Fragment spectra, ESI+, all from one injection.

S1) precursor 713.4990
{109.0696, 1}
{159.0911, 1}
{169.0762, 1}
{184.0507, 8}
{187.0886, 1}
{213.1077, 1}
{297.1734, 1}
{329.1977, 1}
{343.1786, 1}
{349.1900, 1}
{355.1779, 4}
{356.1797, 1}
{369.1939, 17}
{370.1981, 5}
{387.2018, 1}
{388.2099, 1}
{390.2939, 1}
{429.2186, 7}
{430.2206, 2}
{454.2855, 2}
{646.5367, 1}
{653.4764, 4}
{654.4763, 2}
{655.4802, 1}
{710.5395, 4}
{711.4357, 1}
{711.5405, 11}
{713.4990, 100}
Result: Neutral losses: C2H4O2 to 653.4764. Low-mass fragments fit 159.0911 C10H11N2+. No formula scored well. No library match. tR 585 s.

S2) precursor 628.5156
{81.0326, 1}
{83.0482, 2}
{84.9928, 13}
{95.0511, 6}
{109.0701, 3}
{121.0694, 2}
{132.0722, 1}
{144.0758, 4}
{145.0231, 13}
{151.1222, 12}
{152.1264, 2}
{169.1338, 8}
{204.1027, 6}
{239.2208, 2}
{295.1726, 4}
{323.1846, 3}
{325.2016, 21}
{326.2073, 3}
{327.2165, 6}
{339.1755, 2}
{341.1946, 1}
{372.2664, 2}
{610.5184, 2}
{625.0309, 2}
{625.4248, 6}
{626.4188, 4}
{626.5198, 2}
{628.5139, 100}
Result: Low-mass fragments fit 169.1338 C9H17N2O+. No formula scored well. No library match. tR 487 s.

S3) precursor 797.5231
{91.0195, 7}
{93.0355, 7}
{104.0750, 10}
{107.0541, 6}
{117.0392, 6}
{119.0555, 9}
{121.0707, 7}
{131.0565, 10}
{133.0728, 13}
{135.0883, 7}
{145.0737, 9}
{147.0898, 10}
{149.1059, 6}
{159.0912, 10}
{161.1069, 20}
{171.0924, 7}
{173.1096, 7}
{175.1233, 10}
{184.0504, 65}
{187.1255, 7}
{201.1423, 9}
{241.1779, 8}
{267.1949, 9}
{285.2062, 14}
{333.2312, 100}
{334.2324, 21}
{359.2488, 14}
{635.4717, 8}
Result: Low-mass fragments fit 161.1069 C10H13N2+, 159.0912 C10H11N2+. No formula scored well. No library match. tR 491 s.

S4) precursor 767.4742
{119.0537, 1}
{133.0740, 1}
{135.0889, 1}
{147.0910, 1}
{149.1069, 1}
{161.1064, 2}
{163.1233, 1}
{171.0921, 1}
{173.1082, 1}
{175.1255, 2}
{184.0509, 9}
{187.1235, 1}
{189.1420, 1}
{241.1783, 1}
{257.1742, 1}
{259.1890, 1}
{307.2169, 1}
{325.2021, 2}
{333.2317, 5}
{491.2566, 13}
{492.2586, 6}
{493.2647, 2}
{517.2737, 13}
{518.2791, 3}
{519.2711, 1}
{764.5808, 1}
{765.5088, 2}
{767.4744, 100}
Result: Low-mass fragments fit 171.0921 C11H11N2+, 163.1233 C10H15N2+, 149.1069 C9H13N2+. No formula scored well. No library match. tR 512 s.

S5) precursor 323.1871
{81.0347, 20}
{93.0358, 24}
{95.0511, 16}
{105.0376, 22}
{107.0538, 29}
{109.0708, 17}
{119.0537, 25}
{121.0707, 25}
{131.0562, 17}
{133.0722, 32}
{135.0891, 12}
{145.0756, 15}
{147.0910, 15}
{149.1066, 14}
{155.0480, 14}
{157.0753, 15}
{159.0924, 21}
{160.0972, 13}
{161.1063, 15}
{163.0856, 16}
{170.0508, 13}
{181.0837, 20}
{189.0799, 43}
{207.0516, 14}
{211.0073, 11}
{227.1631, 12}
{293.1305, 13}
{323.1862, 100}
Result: Low-mass fragments fit 145.0756 C9H9N2+. No formula scored well. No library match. tR 357 s.

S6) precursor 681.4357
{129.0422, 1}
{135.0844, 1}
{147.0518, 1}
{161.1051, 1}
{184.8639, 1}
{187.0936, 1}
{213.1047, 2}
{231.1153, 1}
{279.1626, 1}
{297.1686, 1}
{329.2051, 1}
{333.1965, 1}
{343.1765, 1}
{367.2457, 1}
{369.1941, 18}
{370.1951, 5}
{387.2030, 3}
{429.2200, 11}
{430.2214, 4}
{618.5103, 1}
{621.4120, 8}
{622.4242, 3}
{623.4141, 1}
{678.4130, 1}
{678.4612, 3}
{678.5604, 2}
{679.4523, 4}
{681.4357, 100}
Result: Neutral losses: C2H4O2 to 621.4120. Formula candidates: C31H68N2NaO8P2+ 0.45. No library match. tR 509 s.

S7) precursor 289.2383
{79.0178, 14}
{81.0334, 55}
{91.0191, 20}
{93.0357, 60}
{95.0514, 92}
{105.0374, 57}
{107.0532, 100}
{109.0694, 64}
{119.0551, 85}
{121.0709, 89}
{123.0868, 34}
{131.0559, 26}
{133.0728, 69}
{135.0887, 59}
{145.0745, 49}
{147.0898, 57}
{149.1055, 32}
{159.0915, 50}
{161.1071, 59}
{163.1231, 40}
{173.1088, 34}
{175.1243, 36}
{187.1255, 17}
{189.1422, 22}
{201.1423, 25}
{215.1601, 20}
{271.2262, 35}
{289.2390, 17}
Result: Neutral losses: H2O to 271.2262. Low-mass fragments fit 163.1231 C10H15N2+, 161.1071 C10H13N2+, 159.0915 C10H11N2+, 81.0334 C5H5O+, 79.0178 C5H3O+. No formula scored well. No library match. tR 448 s.

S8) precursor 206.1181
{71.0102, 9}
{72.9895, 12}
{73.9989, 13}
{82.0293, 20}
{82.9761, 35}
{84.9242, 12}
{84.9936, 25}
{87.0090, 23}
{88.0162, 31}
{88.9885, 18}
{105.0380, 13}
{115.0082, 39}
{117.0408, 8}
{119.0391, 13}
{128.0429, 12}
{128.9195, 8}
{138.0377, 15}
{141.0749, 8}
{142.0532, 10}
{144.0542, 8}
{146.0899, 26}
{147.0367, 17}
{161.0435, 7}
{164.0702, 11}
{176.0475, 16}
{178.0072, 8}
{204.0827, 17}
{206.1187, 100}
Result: Ion formula probably C12H16NO2+. Much of the strong signal is not assigned to this ion. tR 18 s.

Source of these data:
Organism: Sarcophyton glaucum
Mass spectrometer: maXis
Preparation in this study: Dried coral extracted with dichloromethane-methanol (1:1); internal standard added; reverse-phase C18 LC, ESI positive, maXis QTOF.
Sample metadata: method: C18 reverse phase, ESI positive, maXis; extract: dichloromethane-methanol (1:1); genotype: clade F; latitude and longitude as deposited: 7.08 N, 134.26 E; material: soft coral tissue, dried
Data set: Sarcophyton coral samples from Palau
